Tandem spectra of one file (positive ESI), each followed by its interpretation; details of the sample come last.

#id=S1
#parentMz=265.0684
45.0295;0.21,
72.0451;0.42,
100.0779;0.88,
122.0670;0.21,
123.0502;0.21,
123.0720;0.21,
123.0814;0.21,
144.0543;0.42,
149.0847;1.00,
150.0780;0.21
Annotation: Composition C12H10N4NaO2+; not identified further. Another ion of the same compound would help confirm this. Much of the strong signal is not assigned to this ion. The spectrum may be mixed. tR 1.0 min.

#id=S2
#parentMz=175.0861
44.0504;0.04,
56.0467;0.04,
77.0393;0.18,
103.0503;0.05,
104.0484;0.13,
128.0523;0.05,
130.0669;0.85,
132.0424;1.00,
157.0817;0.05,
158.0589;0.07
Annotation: Composition C10H11N2O+; not identified further. This scan alone may not settle the call. Much of the strong signal is not assigned to this ion. tR 0.8 min.

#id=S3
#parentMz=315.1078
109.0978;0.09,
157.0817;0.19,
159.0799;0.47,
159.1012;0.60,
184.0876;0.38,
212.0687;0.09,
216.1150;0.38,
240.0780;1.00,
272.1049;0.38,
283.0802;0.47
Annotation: Tentative formulas, best first: C15H15N4O4+, score 0.51. Top candidate: [M+H]+ of C15H14N4O4. If C15H15N4O4+: fragment formulas: 283.0802 C14H11N4O3+, 272.1049 C14H14N3O3+, 216.1150 C12H14N3O+, 184.0876 C11H10N3+, 159.0799 C11H11O+. Precursor loses CH4O to 283.0802, C2H5NO2 to 240.0780. tR 0.8 min.

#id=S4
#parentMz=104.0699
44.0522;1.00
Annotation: Composition C4H10NO2+; not identified further. This scan alone may not settle the call. Much of the strong signal is not assigned to this ion. tR 0.8 min.

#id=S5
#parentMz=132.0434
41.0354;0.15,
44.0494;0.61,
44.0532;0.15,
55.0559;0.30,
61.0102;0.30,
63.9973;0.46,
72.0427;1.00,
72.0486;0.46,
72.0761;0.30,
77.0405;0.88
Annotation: Best ion formula, uncertain: C8H6NO+. Another ion of the same compound would help confirm this. Much of the strong signal is not assigned to this ion. tR 0.8 min.

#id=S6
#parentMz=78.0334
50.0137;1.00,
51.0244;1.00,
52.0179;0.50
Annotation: Best ion formula, uncertain: C5H4N+. May be an in-source fragment. tR 1.0 min.
Assigned peaks: 51.0244 C4H3+ (HCN lost) | 52.0179 C3H2N+ (C2H2 lost)

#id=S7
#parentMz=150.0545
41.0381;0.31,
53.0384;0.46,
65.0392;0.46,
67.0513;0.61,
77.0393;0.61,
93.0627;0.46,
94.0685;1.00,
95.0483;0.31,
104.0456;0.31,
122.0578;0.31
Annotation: Composition C8H8NO2+; not identified further. This scan alone may not settle the call. Much of the strong signal is not assigned to this ion. tR 0.9 min.

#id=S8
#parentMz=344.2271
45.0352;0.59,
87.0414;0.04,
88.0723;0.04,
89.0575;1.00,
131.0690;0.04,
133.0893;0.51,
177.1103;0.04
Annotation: Composition C14H34NO8+; not identified further. This scan alone may not settle the call. Much of the strong signal is not assigned to this ion. tR 0.9 min.

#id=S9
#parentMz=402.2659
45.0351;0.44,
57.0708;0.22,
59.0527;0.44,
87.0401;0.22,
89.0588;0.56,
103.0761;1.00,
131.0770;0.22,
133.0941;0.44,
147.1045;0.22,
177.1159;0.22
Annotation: Best ion formula, uncertain: C17H40NO9+. This scan alone may not settle the call. tR 0.9 min.

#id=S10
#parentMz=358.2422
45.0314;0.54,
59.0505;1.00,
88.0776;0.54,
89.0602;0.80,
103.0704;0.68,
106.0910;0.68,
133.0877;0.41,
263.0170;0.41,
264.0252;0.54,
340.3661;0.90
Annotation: Fragments with one fitting formula: 89.0602 C4H9O2+, 59.0505 C3H7O+. Commonly read as 89.0602 (polyethylene glycol unit), though other structures fit. The spectrum may be mixed. tR 0.9 min.

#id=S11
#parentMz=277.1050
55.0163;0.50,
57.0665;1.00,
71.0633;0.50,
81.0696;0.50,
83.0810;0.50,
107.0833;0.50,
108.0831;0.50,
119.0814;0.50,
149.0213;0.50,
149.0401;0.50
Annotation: Best ion formula, uncertain: C10H22KO6+. Another ion of the same compound would help confirm this. tR 1.0 min.

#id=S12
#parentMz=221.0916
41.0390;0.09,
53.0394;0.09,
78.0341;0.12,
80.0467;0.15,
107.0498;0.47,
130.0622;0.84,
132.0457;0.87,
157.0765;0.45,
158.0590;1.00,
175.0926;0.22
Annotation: Likely formula C11H12N2O3 ([M+H]+, ion C11H13N2O3+). This scan alone may not settle the call. tR 0.9 min.
Assigned peaks: 41.0390 C3H5+ | 53.0394 C4H5+ | 78.0341 C5H4N+ | 107.0498 C7H7O+ | 132.0457 C8H6NO+ (C3H7NO2 lost) | 157.0765 C10H9N2+ (CH2O2 + H2O lost) | 158.0590 C10H8NO+ (CH5NO2 lost)
Chance of each structure for C11H12N2O3 [M+H]+: 42% Oxindolylalanine, NC(CC1C(=O)Nc2ccccc21)C(=O)O | 7% O=C(O)C1CC2c3ccccc3NOC2N1 | 3% O=C(O)C1CC2(O)c3ccccc3NC2N1 | 3% O=C(O)C1NC2Nc3ccccc3C2C1O | 45% other

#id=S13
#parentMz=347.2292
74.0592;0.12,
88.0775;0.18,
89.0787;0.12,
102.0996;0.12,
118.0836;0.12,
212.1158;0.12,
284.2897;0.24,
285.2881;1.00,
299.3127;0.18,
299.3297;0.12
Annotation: Fragments with one fitting formula: 74.0592 C3H8NO+. The spectrum may be mixed. tR 0.8 min.

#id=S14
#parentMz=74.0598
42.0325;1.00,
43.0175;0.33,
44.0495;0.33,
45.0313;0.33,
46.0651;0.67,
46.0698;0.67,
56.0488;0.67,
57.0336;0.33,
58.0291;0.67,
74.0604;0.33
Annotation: Likely formula C3H7NO ([M+H]+, ion C3H8NO+). tR 0.8 min.
Assigned peaks: 42.0325 C2H4N+ (CH4O lost) | 43.0175 C2H3O+ (CH5N lost) | 44.0495 C2H6N+ (CH2O lost) | 46.0651 C2H8N+ (CO lost) | 56.0488 C3H6N+ (H2O lost) | 57.0336 C3H5O+ (NH3 lost) | 58.0291 C2H4NO+ (CH4 lost) | 74.0604 precursor
Chance of each structure for C3H7NO [M+H]+: 37% Dimethylformamide, CN(C)C=O | 5% N-Methylacetamide, CNC(C)=O | 4% Propanamide, CCC(N)=O | 54% other

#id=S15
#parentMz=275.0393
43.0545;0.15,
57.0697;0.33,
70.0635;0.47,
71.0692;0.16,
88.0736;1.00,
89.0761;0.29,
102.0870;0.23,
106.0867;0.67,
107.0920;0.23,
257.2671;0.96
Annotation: Fragments with one fitting formula: 70.0635 C4H8N+, 57.0697 C4H9+, 43.0545 C3H7+. Commonly read as 70.0635 (proline immonium), though other structures fit. The spectrum may be mixed. tR 0.9 min.

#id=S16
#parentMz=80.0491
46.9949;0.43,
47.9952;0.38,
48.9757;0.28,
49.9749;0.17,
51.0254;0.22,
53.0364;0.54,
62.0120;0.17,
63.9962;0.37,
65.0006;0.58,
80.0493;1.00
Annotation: Best ion formula, uncertain: C5H6N+. The call may need more than this one scan. Much of the strong signal is not assigned to this ion. tR 1.0 min.

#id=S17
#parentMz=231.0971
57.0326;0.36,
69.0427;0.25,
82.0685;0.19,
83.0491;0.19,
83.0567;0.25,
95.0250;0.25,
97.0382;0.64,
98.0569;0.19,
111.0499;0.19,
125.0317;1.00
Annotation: Best ion formula, uncertain: C9H15N2O5+. The call may need more than this one scan. tR 0.9 min.
Assigned peaks: 57.0326 C3H5O+ | 83.0491 C5H7O+ | 95.0250 C4H3N2O+ | 97.0382 C4H5N2O+

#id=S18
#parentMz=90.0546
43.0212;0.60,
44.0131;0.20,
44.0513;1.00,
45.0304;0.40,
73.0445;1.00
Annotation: Likely formula C3H7NO2 ([M+H]+, ion C3H8NO2+). Much of the strong signal is not assigned to this ion. tR 0.9 min.

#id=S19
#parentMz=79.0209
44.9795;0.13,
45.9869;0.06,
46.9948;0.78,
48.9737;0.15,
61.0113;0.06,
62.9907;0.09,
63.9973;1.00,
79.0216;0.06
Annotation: Composition C2H7OS+; not identified further. tR 0.9 min.
Assigned peaks: 44.9795 CHS+ (CH6O lost) | 46.9948 CH3S+ (CH4O lost) | 48.9737 HOS+ (C2H6 lost) | 61.0113 C2H5S+ (H2O lost) | 62.9907 CH3OS+ (CH4 lost) | 79.0216 precursor

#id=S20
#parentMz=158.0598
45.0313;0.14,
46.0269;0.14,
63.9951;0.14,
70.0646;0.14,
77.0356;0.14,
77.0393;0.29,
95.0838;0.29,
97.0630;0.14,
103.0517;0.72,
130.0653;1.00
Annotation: Likely formula C10H7NO ([M+H]+, ion C10H8NO+). tR 0.8 min.

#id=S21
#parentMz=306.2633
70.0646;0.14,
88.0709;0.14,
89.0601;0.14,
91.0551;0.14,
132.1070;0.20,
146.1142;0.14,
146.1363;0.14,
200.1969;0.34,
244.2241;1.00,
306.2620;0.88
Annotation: Fragments with one fitting formula: 91.0551 C7H7+, 89.0601 C4H9O2+, 70.0646 C4H8N+. tR 0.9 min.

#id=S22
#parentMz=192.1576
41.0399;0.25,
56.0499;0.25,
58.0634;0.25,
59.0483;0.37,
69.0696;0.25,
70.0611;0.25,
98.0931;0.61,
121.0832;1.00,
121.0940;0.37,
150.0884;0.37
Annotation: Composition C9H22NO3+; not identified further. This scan alone may not settle the call. Much of the strong signal is not assigned to this ion. tR 1.0 min.

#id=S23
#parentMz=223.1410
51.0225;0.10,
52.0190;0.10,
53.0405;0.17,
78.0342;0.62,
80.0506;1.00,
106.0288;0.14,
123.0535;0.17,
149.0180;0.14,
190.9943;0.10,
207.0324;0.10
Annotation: Likely formula C10H20N2O2 ([M+Na]+, ion C10H20N2NaO2+). Another ion of the same compound would help confirm this. tR 1.0 min.
Assigned peaks: 51.0225 C4H3+ | 52.0190 C3H2N+ | 78.0342 C5H4N+ | 80.0506 C5H6N+ | 123.0535 C4H8N2NaO+

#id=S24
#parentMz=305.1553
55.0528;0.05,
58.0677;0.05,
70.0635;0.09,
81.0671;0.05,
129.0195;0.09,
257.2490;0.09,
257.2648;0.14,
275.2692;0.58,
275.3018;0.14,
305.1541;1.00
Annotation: Fragments with one fitting formula: 70.0635 C4H8N+, 55.0528 C4H7+. Commonly read as 70.0635 (proline immonium), though other structures fit. tR 0.9 min.

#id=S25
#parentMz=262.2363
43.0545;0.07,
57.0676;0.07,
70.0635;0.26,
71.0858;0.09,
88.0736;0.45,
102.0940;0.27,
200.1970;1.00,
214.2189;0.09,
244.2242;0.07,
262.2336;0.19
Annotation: Composition C14H32NO3+; not identified further. This scan alone may not settle the call. Much of the strong signal is not assigned to this ion. tR 0.9 min.

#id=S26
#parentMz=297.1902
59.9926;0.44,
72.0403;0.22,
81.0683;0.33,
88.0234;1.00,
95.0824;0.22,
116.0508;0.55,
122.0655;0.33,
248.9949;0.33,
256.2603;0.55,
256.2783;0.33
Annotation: Unknown. The spectrum may be mixed. tR 0.8 min.

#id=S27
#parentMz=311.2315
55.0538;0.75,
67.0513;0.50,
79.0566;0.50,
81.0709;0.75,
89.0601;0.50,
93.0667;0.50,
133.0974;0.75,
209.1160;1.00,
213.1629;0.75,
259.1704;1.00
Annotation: Tentative formulas, best first: C17H31N2O3+, score 0.31. Fragments with one fitting formula: 89.0601 C4H9O2+, 81.0709 C6H9+, 55.0538 C4H7+. Commonly read as 89.0601 (polyethylene glycol unit), though other structures fit. tR 0.9 min.

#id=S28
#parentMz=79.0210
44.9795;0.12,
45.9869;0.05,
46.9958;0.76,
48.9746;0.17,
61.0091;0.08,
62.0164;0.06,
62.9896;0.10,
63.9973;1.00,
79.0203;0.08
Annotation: Composition C2H7OS+; not identified further. Class: Sulfoxides. tR 0.8 min.
Assigned peaks: 44.9795 CHS+ (CH6O lost) | 46.9958 CH3S+ (CH4O lost) | 48.9746 HOS+ (C2H6 lost) | 61.0091 C2H5S+ (H2O lost) | 62.9896 CH3OS+ (CH4 lost) | 79.0203 precursor

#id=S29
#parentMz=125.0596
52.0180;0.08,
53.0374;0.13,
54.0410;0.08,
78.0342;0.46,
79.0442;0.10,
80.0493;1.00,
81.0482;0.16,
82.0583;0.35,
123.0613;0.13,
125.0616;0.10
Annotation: Fragments with one fitting formula: 78.0342 C5H4N+, 52.0180 C3H2N+. The spectrum may be mixed. tR 1.0 min.

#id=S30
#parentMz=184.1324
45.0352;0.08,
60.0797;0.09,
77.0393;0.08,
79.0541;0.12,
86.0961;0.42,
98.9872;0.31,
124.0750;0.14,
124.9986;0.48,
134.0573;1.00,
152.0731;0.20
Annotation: Best ion formula, uncertain: C10H18NO2+. This scan alone may not settle the call. Much of the strong signal is not assigned to this ion. The spectrum may be mixed. tR 0.9 min.

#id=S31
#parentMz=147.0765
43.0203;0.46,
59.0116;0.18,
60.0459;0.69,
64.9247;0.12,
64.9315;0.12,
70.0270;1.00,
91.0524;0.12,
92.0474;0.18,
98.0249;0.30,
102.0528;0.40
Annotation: Likely formula C5H10N2O3 ([M+H]+, ion C5H11N2O3+). Much of the strong signal is not assigned to this ion. tR 0.9 min.

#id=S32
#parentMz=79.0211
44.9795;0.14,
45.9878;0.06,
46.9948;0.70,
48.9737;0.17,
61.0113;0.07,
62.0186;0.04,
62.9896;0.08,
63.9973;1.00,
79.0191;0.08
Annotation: Composition C2H7OS+; not identified further. tR 0.8 min.
Assigned peaks: 44.9795 CHS+ (CH6O lost) | 46.9948 CH3S+ (CH4O lost) | 48.9737 HOS+ (C2H6 lost) | 61.0113 C2H5S+ (H2O lost) | 62.9896 CH3OS+ (CH4 lost)

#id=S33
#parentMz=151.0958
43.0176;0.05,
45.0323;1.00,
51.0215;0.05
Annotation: Composition C6H15O4+; not identified further. tR 1.0 min.
Assigned peaks: 43.0176 C2H3O+ | 45.0323 C2H5O+ | 51.0215 C4H3+
Chance of each structure for C6H14O4 [M+H]+: 13% Triethylene glycol, OCCOCCOCCO | 87% other

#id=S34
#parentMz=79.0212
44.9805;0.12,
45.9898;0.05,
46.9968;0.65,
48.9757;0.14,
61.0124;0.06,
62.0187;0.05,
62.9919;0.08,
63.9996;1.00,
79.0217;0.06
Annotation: Best ion formula, uncertain: C2H7OS+. The call may need more than this one scan. Much of the strong signal is not assigned to this ion. tR 0.9 min.

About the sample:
Source: Homo sapiens
Mass spectrometer: ABI Sciex 6600 TripleTOF
This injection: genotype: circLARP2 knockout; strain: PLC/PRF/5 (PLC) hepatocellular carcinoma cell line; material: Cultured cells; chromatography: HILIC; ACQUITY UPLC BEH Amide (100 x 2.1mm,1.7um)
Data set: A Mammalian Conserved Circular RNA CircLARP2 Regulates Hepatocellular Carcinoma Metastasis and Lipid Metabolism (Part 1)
